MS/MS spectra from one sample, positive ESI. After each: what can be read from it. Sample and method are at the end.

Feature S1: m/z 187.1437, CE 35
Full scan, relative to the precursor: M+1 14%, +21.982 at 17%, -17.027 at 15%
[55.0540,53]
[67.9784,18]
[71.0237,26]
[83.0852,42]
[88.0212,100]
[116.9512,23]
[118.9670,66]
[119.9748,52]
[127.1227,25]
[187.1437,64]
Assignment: Best ion formula, uncertain: C9H19N2O2+. Some main peaks are unassigned, so the spectrum may be mixed. Retention 4.4 min.

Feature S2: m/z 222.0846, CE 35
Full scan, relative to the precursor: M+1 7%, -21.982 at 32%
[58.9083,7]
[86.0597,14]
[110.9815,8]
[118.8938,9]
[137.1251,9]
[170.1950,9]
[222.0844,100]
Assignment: The ion is C8H13N3NaO3+. Another ion of the same compound would help confirm this. Retention 4.4 min.

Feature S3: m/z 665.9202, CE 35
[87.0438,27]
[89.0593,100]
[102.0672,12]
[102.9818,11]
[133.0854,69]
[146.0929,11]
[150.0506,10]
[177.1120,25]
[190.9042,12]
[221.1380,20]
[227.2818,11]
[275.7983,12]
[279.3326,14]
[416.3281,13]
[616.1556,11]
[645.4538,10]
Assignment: No formula scored well. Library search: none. The spectrum may be mixed. Retention 4.4 min.

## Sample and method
Source: Homo sapiens
Instrument: Obitrap ID-X Tribrid
Study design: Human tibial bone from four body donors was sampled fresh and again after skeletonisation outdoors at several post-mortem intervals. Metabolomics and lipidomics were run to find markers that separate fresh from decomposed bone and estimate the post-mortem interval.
Method: HILIC, positive ESI, metabolomics
Material: tibial bone
Clinical group: deceased body donor
Time: 872 days post-mortem
Decomposition stage: Skeletonised
Title: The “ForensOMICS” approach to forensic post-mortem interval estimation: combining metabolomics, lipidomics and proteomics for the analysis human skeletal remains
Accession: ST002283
